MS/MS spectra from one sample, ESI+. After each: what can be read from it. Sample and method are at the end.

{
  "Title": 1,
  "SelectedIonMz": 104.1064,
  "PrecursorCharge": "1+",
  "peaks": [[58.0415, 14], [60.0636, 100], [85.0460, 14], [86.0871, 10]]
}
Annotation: Ion formula C5H14NO+; adduct and structure open. A better scan would help confirm this. Much of the strong signal is not assigned to this ion. Observed at 1.9 min.

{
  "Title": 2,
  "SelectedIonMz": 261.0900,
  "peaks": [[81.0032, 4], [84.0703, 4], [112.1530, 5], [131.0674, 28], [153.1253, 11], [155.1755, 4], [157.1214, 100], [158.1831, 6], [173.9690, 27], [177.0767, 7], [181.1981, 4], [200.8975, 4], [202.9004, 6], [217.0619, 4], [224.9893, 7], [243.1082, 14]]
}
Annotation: Best ion formula, uncertain: C8H18N2NaO4S+. A better scan would help confirm this. Observed at 1.9 min.

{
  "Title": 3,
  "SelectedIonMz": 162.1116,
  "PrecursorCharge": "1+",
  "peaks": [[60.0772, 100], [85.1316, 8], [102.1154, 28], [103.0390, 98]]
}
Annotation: Best ion formula, uncertain: C7H16NO3+. A better scan would help confirm this. Much of the strong signal is not assigned to this ion. Observed at 1.9 min.

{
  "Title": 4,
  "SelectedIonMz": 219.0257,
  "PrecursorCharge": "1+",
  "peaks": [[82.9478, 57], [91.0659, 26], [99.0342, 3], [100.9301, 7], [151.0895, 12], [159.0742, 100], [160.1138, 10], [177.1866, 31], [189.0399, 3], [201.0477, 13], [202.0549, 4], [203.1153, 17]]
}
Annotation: Likely inorganic or metal-containing ion. A better scan would help confirm this. Estimated probability 0.78. Observed at 1.9 min.

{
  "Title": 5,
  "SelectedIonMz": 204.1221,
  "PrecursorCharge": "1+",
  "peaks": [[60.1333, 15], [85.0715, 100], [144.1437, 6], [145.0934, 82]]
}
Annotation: Ion formula C9H18NO4+; adduct and structure open. A better scan would help confirm this. Much of the strong signal is not assigned to this ion. Observed at 2.0 min.

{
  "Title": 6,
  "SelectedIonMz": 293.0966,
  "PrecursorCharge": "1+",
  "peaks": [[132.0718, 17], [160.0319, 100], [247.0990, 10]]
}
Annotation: Ion formula C10H17N2O8+; adduct and structure open. A better scan would help confirm this. Observed at 2.0 min.

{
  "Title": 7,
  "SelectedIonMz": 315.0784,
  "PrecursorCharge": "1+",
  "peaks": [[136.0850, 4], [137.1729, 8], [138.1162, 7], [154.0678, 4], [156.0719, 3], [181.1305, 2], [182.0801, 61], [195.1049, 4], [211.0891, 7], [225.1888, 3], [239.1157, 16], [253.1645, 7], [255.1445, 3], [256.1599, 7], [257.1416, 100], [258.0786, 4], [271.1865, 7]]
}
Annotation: Best ion formula, uncertain: C10H16N2NaO8+. A better scan would help confirm this. Much of the strong signal is not assigned to this ion. Observed at 2.0 min.

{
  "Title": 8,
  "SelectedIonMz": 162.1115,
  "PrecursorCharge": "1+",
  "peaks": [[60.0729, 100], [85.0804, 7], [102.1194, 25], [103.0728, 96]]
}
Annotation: Best ion formula, uncertain: C7H16NO3+. A better scan would help confirm this. Much of the strong signal is not assigned to this ion. Observed at 2.1 min.

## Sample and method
Source: Homo sapiens
MS platform: LTQ Orbitrap Velos (Thermo Scientific)
Material: maternal plasma
Title: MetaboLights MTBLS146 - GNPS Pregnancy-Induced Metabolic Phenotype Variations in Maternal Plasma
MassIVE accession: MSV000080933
